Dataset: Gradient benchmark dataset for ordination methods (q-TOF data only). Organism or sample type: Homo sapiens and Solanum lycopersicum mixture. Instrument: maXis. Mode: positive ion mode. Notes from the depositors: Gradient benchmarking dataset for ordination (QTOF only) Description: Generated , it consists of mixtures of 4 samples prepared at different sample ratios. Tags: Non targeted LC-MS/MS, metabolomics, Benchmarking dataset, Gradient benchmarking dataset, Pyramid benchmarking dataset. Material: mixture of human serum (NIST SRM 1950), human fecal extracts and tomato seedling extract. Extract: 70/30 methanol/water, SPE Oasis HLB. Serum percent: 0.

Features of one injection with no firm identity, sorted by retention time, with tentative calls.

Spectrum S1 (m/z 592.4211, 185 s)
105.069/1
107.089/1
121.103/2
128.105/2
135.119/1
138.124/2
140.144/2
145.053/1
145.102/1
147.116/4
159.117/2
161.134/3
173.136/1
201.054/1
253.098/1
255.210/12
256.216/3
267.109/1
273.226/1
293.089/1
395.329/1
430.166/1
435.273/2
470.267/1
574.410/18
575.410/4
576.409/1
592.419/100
Tentative composition C34H58NO7+. A better scan would help confirm this. Estimated probability 0.82.
Assigned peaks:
  592.419 precursor
  574.410 C34H56NO6+ loss of H2O
  435.273 C25H39O6+
  255.210 C19H27+
  201.054 C12H9O3+
  159.117 C12H15+
  147.116 C11H15+
  145.102 C11H13+
  140.144 C9H18N+
  105.069 C8H9+

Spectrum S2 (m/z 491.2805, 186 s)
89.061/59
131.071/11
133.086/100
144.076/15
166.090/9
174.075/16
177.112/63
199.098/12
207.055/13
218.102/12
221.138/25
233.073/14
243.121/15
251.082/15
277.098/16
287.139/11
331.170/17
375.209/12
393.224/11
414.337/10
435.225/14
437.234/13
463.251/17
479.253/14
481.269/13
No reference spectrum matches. No confident formula. By mass alone: 144.076 C5H10N3O2+, 133.086 C6H13O3+, 131.071 C6H11O3+.

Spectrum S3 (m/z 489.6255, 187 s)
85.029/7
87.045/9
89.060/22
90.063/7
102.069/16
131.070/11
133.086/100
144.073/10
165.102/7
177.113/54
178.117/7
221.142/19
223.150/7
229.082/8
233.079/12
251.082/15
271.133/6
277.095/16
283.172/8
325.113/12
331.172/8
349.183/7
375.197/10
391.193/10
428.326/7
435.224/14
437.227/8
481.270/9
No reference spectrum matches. No confident formula. By mass alone: 133.086 C6H13O3+, 89.060 C4H9O2+, 85.029 C4H5O2+.

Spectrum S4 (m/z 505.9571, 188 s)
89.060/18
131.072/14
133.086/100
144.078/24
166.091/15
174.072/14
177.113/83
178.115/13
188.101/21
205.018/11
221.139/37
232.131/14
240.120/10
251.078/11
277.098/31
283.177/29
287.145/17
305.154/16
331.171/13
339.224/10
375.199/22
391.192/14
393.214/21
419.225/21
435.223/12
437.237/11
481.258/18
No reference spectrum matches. No confident formula. By mass alone: 133.086 C6H13O3+, 89.060 C4H9O2+.

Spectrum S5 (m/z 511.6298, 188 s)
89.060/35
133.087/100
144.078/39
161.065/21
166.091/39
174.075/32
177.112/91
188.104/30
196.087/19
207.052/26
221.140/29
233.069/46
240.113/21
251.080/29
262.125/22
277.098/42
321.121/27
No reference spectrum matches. No confident formula. By mass alone: 133.087 C6H13O3+, 89.060 C4H9O2+.

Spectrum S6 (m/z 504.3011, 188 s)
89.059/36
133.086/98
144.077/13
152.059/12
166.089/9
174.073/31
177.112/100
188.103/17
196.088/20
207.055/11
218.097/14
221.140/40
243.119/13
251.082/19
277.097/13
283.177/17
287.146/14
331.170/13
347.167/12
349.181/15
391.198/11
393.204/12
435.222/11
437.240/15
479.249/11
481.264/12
Tentative composition C21H46NO12+. A better scan would help confirm this. Estimated probability 0.60.
Possible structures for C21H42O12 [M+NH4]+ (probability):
  15% COC(=O)COCCOCCOCCOCCOCCOCCOCCOCCOCCO
  12% O=C(O)CCOCCOCCOCCOCCOCCOCCOCCOCCOCCO
  73% other
Assigned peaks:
  437.240 C20H37O10+ loss of CH9NO2
  391.198 C18H31O9+
  283.177 C12H27O7+
  218.097 C16H12N+
  196.088 C14H12O+•
  177.112 C8H17O4+
  133.086 C6H13O3+
  89.059 C4H9O2+

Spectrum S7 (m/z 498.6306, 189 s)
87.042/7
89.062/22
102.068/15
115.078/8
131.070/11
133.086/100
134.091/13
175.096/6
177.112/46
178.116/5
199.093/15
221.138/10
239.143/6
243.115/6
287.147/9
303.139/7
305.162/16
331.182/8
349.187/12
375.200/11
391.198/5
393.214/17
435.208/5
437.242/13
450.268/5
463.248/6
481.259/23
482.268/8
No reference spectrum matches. No confident formula. By mass alone: 133.086 C6H13O3+, 131.070 C6H11O3+.

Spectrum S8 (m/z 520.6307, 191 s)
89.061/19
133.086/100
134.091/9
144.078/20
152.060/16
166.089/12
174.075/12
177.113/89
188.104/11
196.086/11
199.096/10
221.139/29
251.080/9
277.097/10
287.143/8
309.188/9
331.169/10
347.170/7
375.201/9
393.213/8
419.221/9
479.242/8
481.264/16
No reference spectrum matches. No confident formula. By mass alone: 133.086 C6H13O3+, 89.061 C4H9O2+.

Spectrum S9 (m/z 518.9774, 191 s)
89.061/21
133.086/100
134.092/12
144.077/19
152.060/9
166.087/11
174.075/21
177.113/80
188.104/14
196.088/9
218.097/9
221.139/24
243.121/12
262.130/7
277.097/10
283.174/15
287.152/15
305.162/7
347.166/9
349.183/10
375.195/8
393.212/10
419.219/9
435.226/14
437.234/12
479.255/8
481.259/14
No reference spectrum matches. No confident formula. By mass alone: 166.087 C9H12NO2+, 144.077 C5H10N3O2+, 133.086 C6H13O3+.

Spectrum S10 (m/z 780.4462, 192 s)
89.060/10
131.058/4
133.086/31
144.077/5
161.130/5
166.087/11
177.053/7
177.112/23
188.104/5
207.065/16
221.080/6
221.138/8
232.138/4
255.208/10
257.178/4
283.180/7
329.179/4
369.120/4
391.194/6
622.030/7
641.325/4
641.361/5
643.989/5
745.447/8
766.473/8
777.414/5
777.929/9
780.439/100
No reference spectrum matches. No confident formula. By mass alone: 89.060 C4H9O2+.

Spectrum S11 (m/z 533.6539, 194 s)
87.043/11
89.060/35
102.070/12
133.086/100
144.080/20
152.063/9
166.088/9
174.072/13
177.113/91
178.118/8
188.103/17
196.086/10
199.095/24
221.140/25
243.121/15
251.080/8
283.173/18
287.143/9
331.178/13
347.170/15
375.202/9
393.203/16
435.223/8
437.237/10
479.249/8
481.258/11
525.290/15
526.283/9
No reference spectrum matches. No confident formula. By mass alone: 133.086 C6H13O3+, 89.060 C4H9O2+, 87.043 C4H7O2+.

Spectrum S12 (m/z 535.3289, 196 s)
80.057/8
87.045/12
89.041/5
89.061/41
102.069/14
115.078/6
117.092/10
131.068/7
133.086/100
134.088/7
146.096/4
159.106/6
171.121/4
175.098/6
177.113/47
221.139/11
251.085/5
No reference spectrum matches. No confident formula. By mass alone: 133.086 C6H13O3+, 117.092 C6H13O2+, 87.045 C4H7O2+.

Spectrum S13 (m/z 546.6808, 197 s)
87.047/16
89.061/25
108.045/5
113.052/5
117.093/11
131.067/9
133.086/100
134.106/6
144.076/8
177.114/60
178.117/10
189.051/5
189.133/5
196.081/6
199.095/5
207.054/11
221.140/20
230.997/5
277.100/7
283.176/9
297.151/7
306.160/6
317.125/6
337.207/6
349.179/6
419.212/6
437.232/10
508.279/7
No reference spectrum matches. No confident formula. By mass alone: 133.086 C6H13O3+, 108.045 C6H6NO+.

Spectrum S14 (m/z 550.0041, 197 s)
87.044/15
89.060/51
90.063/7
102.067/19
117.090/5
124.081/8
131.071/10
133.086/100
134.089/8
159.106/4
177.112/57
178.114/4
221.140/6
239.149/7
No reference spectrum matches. No confident formula. By mass alone: 89.060 C4H9O2+, 87.044 C4H7O2+.

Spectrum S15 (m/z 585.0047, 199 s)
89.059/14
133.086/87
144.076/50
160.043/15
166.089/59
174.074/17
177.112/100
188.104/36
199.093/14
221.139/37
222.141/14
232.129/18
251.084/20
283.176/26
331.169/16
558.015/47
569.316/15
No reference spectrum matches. No confident formula. By mass alone: 144.076 C5H10N3O2+, 89.059 C4H9O2+.

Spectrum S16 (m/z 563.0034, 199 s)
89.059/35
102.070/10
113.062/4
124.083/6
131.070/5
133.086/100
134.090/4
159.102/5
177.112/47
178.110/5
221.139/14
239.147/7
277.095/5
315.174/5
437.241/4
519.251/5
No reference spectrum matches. No confident formula. By mass alone: 133.086 C6H13O3+, 89.059 C4H9O2+.

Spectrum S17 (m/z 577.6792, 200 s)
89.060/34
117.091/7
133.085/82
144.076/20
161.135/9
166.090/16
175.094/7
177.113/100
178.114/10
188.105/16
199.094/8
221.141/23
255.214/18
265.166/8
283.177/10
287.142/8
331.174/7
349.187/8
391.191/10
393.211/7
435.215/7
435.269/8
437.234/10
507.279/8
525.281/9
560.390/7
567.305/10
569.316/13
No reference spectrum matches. No confident formula. By mass alone: 144.076 C5H10N3O2+, 89.060 C4H9O2+.

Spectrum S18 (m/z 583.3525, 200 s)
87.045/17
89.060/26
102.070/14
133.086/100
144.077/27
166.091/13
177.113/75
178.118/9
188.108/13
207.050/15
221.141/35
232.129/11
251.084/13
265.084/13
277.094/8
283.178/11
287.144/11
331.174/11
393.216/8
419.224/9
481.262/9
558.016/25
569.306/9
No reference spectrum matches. No confident formula. By mass alone: 133.086 C6H13O3+, 89.060 C4H9O2+, 87.045 C4H7O2+.

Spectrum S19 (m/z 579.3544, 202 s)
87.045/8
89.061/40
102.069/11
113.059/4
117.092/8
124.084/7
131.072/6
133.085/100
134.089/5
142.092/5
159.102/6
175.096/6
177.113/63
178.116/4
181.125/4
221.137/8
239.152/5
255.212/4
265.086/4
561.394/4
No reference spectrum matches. No confident formula. By mass alone: 159.102 C8H15O3+, 89.061 C4H9O2+, 87.045 C4H7O2+.
